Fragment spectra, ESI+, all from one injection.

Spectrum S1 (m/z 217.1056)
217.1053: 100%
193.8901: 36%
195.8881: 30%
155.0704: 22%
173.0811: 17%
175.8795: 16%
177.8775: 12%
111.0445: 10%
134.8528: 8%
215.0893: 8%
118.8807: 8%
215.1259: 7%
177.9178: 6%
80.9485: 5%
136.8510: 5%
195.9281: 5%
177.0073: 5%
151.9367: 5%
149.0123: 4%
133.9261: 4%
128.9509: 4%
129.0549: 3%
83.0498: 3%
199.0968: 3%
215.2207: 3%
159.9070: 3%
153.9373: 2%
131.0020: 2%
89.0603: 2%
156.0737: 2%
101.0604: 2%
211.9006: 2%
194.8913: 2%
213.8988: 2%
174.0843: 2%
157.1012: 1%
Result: Low-mass fragments fit 155.0704 C8H11O3+, 129.0549 C6H9O3+, 111.0445 C6H7O2+, 89.0603 C4H9O2+. Elutes at 0.9 min.

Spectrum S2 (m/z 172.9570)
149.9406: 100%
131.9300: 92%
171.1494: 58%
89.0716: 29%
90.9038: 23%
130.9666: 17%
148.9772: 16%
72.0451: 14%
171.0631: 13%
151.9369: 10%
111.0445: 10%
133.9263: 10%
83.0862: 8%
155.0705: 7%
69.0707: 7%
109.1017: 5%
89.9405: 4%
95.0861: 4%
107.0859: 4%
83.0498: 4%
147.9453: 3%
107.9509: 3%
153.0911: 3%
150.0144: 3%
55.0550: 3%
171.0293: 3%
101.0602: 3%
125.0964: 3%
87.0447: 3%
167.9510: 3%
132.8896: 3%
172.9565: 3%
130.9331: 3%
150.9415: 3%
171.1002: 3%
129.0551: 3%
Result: Likely inorganic or metal-containing ion. Elutes at 0.9 min.

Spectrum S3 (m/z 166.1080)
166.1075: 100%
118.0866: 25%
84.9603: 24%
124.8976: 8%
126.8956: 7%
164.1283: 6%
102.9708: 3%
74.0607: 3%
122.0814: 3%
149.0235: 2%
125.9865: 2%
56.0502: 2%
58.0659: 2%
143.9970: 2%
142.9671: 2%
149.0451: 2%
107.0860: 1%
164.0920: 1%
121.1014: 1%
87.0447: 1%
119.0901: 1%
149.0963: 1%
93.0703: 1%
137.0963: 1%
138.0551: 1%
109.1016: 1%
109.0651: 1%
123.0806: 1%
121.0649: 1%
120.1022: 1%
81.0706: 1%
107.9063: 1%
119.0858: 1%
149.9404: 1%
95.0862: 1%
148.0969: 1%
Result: Likely formula C6H15NO4 ([M+H]+, ion C6H16NO4+). Elutes at 0.9 min.

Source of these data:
Acquired on: Q Exactive HF-X
Run details: run type: blank; method: positive mode, MS2, Q Exactive HF-X
Study: DOM Interlab-LCMS 2021 - lab 18
